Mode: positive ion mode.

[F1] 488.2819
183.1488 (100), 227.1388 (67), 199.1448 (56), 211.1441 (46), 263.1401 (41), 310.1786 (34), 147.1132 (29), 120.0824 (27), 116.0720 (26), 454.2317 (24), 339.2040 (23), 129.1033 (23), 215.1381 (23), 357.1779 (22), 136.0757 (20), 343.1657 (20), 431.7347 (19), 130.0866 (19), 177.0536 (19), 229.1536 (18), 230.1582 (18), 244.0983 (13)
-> Fragments with one fitting formula: 130.0866 C6H12NO2+. Eluted at 3.7 min.

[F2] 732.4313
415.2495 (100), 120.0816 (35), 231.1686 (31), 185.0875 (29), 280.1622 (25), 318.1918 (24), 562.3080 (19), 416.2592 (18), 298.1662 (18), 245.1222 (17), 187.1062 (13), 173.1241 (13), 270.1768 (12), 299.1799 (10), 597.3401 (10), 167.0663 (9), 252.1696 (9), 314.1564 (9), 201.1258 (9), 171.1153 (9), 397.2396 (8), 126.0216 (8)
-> C36H58N7O9+; most likely C36H57N7O9 as [M+H]+. No structure assigned. This scan alone may not settle the call. Estimated probability 0.81. Eluted at 4.3 min.
Peak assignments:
562.3080: C29H44N3O8+
270.1768: C8H24N5O5+
252.1696: C13H22N3O2+
171.1153: C13H15+
120.0816: C8H10N+

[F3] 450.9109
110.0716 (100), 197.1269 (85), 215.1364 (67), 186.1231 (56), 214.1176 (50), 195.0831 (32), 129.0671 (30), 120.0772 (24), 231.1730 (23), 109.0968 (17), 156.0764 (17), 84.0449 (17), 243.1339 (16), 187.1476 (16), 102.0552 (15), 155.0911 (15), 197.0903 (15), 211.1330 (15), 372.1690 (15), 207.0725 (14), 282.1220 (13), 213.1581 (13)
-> Fragments with one fitting formula: 102.0552 C4H8NO2+, 84.0449 C4H6NO+. Commonly read as 84.0449 (glutamate or glutamine fragment), though other structures fit. Eluted at 4.5 min.

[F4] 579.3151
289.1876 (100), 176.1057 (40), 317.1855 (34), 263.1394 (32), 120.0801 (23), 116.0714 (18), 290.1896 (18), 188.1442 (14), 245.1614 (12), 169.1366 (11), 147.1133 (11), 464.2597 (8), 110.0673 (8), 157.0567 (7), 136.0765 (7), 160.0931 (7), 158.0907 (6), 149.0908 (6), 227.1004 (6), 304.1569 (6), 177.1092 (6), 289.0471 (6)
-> C32H43N4O6+; most likely C32H42N4O6 as [M+H]+. No structure assigned. Estimated probability 0.78. Eluted at 5.4 min.
Peak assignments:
317.1855: C18H25N2O3+
289.1876: C12H25N4O4+
263.1394: C14H19N2O3+
245.1614: C10H21N4O3+
227.1004: C10H15N2O4+
188.1442: C13H18N+
176.1057: C11H14NO+
149.0908: C5H13N2O3+
147.1133: C6H15N2O2+
136.0765: C8H10NO+
120.0801: C8H10N+
116.0714: C5H10NO2+

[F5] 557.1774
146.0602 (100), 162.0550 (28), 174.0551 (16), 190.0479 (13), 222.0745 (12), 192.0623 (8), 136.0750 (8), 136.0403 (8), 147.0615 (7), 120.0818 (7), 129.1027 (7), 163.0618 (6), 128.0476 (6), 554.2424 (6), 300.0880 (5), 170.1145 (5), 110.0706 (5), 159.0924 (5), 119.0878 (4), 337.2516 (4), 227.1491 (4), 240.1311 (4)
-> Fragments with one fitting formula: 129.1027 C6H13N2O+, 120.0818 C8H10N+. Eluted at 4.3 min.

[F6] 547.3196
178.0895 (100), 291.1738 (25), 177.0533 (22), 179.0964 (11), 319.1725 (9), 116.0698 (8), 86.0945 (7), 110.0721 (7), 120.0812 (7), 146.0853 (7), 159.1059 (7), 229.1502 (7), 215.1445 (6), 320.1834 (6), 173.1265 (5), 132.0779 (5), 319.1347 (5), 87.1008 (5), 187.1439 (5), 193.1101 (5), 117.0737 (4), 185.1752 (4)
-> Fragments with one fitting formula: 120.0812 C8H10N+, 116.0698 C5H10NO2+. Eluted at 4.1 min.

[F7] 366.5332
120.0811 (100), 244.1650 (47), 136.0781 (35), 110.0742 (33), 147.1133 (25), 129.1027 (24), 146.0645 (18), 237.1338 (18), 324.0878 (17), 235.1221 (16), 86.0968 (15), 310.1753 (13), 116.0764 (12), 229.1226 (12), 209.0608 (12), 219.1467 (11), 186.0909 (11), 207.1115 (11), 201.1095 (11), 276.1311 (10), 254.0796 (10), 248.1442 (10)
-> Fragments with one fitting formula: 129.1027 C6H13N2O+, 120.0811 C8H10N+, 86.0968 C5H12N+. Commonly read as 120.0811 (phenylalanine immonium), though other structures fit. Eluted at 3.7 min.

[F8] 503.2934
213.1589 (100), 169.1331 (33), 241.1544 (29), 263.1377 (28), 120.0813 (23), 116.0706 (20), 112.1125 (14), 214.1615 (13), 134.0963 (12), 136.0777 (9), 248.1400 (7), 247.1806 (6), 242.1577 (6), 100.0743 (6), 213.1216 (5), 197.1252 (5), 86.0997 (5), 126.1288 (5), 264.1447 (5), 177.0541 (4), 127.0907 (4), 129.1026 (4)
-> Formula candidates: C28H43N2O4S+ (score 0.23, explains 91%). Fragments with one fitting formula: 134.0963 C9H12N+, 120.0813 C8H10N+, 116.0706 C5H10NO2+, 112.1125 C7H14N+. Commonly read as 120.0813 (phenylalanine immonium), though other structures fit. Eluted at 4.2 min.

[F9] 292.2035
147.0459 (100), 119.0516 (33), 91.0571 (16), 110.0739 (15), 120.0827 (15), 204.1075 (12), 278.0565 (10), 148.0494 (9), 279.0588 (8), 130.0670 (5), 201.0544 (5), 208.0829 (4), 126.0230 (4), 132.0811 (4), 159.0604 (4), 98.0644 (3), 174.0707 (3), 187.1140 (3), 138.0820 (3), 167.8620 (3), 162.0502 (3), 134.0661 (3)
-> Ion formula probably C16H26N3O2+. This scan alone may not settle the call. Some main peaks are unassigned, so the spectrum may be mixed. Eluted at 3.8 min.

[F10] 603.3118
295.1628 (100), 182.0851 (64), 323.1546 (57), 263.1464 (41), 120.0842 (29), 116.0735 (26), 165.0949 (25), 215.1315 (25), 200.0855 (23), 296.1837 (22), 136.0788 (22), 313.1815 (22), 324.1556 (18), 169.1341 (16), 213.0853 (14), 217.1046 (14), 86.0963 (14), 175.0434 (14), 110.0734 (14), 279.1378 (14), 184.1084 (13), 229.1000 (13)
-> Fragments with one fitting formula: 169.1341 C9H17N2O+, 86.0963 C5H12N+. Eluted at 4.1 min.

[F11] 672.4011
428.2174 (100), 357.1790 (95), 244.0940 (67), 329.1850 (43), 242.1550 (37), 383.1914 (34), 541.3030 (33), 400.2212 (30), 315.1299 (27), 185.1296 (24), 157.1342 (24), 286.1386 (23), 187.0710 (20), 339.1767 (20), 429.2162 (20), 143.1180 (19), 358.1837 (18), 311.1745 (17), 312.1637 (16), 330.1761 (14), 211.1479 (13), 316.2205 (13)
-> Fragments with one fitting formula: 157.1342 C8H17N2O+. Eluted at 4.1 min.

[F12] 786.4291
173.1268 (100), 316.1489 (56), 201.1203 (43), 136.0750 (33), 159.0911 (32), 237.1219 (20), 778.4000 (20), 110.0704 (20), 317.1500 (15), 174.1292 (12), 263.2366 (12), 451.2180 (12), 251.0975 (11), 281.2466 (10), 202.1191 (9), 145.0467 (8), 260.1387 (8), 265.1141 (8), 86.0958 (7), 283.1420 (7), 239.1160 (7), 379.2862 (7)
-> Fragments with one fitting formula: 159.0911 C10H11N2+, 86.0958 C5H12N+. Commonly read as 159.0911 (tryptophan immonium), though other structures fit. Eluted at 5.3 min.

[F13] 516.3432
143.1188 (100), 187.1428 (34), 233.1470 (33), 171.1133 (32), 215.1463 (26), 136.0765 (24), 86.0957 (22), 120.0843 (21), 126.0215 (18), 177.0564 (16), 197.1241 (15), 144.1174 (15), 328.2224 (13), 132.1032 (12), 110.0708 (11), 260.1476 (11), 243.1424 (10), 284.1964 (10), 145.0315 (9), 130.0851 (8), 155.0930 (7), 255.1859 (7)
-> Fragments with one fitting formula: 143.1188 C7H15N2O+, 136.0765 C8H10NO+, 86.0957 C5H12N+. Commonly read as 136.0765 (tyrosine immonium), 86.0957 (leucine or isoleucine immonium), though other structures fit. Eluted at 4.2 min.

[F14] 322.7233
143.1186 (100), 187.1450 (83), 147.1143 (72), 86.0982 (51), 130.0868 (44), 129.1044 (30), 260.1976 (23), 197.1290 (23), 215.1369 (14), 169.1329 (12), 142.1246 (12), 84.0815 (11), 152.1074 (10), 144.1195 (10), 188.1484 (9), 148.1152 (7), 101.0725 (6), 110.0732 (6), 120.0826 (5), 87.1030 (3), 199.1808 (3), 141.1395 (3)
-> Fragments with one fitting formula: 84.0815 C5H10N+. Eluted at 3.7 min.

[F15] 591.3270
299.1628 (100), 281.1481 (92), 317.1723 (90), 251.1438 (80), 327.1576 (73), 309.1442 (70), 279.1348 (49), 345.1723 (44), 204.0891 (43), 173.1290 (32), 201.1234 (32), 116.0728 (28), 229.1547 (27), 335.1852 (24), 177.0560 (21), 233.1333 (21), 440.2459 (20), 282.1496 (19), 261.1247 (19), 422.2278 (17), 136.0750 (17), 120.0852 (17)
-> C26H47N4O11+; most likely C26H46N4O11 as [M+H]+. No structure assigned. Estimated probability 0.71. Eluted at 3.6 min.
Peak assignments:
440.2459: C19H38NO10+
345.1723: C13H29O10+
335.1852: C19H27O5+
309.1442: C15H21N2O5+
299.1628: C19H23O3+
281.1481: C14H21N2O4+
279.1348: C14H19N2O4+
251.1438: C18H19O+
233.1333: C18H17+
229.1547: C11H21N2O3+
204.0891: C11H12N2O2+•
201.1234: C9H17N2O3+
177.0560: C13H7N+•
173.1290: C8H17N2O2+
136.0750: C8H10NO+

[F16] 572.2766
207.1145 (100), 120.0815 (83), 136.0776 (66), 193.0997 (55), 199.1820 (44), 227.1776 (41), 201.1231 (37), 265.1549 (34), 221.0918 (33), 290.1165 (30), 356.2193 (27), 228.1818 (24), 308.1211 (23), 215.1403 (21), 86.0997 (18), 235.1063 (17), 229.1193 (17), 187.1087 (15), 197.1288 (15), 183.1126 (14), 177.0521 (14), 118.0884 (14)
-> Fragments with one fitting formula: 120.0815 C8H10N+. Commonly read as 120.0815 (phenylalanine immonium), though other structures fit. Eluted at 3.8 min.

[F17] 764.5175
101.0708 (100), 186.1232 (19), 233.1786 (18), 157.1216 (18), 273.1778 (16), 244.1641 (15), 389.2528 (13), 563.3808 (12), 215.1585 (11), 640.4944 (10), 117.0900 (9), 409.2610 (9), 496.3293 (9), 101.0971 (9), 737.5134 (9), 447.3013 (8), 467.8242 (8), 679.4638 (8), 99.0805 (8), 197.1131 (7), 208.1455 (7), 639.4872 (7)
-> Fragments with one fitting formula: 101.0971 C6H13O+, 101.0708 C4H9N2O+. Eluted at 11.8 min.

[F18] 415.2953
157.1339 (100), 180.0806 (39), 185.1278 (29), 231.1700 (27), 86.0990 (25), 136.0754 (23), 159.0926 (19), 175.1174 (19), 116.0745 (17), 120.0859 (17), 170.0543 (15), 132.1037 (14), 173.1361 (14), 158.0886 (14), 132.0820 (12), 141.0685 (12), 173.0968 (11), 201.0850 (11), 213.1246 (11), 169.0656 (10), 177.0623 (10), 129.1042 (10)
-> Fragments with one fitting formula: 157.1339 C8H17N2O+. Eluted at 3.8 min.

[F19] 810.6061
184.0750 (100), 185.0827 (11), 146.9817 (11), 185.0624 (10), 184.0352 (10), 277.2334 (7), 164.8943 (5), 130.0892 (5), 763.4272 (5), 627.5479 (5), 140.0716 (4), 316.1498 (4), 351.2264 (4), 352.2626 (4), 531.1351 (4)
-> Ion formula probably C46H85NO8P+. This scan alone may not settle the call. Estimated probability 0.52. Eluted at 8.0 min.
Peak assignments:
351.2264: C17H36O5P+
316.1498: C11H27NO7P+
185.0827: C12H11NO+•
184.0750: C12H10NO+
184.0352: C4H11NO5P+

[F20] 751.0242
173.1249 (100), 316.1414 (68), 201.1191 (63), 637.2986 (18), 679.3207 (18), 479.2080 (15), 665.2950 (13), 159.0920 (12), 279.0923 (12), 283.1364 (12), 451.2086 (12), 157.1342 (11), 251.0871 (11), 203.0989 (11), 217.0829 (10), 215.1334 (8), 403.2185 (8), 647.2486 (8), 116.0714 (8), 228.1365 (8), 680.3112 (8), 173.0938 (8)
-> Fragments with one fitting formula: 157.1342 C8H17N2O+, 116.0714 C5H10NO2+. Eluted at 5.1 min.

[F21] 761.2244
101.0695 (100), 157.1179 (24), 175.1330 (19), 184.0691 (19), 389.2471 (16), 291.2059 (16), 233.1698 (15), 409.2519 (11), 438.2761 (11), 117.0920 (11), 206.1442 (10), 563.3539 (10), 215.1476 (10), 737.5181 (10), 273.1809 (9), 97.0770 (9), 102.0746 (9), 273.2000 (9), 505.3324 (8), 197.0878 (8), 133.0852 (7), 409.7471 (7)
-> Fragments with one fitting formula: 101.0695 C4H9N2O+, 97.0770 C5H9N2+. Eluted at 11.8 min.

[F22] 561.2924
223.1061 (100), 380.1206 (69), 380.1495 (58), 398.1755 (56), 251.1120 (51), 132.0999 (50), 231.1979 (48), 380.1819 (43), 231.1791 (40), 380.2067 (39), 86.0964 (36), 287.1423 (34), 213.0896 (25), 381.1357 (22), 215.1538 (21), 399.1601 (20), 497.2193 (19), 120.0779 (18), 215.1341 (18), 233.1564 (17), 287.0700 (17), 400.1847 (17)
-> Fragments with one fitting formula: 86.0964 C5H12N+. Commonly read as 86.0964 (leucine or isoleucine immonium), though other structures fit. Eluted at 4.1 min.

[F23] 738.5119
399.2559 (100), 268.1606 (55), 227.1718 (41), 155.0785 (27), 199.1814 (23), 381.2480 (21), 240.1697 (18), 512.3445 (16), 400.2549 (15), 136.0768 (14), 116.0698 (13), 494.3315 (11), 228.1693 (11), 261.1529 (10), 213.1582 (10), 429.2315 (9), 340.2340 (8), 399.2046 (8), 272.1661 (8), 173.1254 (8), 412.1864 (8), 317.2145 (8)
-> C37H68N7O8+; most likely C37H67N7O8 as [M+H]+. No structure assigned. This scan alone may not settle the call. Estimated probability 0.80. Eluted at 4.8 min.
Peak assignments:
512.3445: C25H46N5O6+
429.2315: C19H33N4O7+
400.2549: C18H34N5O5+
268.1606: C8H22N5O5+
240.1697: C12H22N3O2+
228.1693: C11H22N3O2+
213.1582: C11H21N2O2+
199.1814: C11H23N2O+
116.0698: C5H10NO2+

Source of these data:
Source: Mus musculus
Acquired on: maXis
This injection: treatment: gavage of Taurocholic acid; health: healthy; method: C18 reverse phase, ESI positive, maXis Impact HD; extract: methanol-water (7:3); background: antibiotic treated (ampicillin, vancomycin, neomycin, metronidazole); material: caecum
Dataset: Antibiotic Mice All Tissue
